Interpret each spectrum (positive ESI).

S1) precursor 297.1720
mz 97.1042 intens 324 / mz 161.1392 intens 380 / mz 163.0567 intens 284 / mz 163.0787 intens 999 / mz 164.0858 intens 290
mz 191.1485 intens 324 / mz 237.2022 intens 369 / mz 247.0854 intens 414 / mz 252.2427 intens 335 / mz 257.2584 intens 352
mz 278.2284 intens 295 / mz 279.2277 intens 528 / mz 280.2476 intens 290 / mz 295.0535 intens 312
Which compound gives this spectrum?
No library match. Formula: undetermined. Low-mass fragments fit 161.1392 C6H17N4O+. Elutes at 4.6 min.

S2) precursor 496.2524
mz 91.0348 intens 211 / mz 107.0455 intens 319 / mz 147.0778 intens 196 / mz 161.0978 intens 308 C11H13O+ / mz 181.0589 intens 199
mz 267.1457 intens 220 C11H23O7+ / mz 281.1577 intens 999 C12H25O7+ / mz 282.1702 intens 627 C15H24NO4+ / mz 291.1072 intens 185 C12H19O8+ / mz 299.1697 intens 425 C12H27O8+ loss of C13H11NO
mz 317.1656 intens 565 / mz 317.1835 intens 548 / mz 337.1070 intens 440 / mz 343.1065 intens 167
What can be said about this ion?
Best ion formula, uncertain: C25H38NO9+. Elutes at 3.2 min.

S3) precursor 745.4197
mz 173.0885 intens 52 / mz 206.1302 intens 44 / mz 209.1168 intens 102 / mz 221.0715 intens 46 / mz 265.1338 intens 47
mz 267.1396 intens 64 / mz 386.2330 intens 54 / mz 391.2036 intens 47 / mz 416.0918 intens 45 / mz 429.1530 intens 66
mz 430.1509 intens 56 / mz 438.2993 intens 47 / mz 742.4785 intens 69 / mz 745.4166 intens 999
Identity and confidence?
Best ion formula, uncertain: C32H66NaO17+. Another ion of the same compound would help confirm this. Elutes at 3.1 min.

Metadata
Organism or sample type: Homo sapiens
Acquired on: maXis
Preparation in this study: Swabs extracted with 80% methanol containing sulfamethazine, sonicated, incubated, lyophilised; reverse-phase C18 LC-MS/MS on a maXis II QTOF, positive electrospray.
Material: skin swab
Clinical group: deceased
Treatment: decomposition of donor body outdoors
Extract: 80% methanol
Method: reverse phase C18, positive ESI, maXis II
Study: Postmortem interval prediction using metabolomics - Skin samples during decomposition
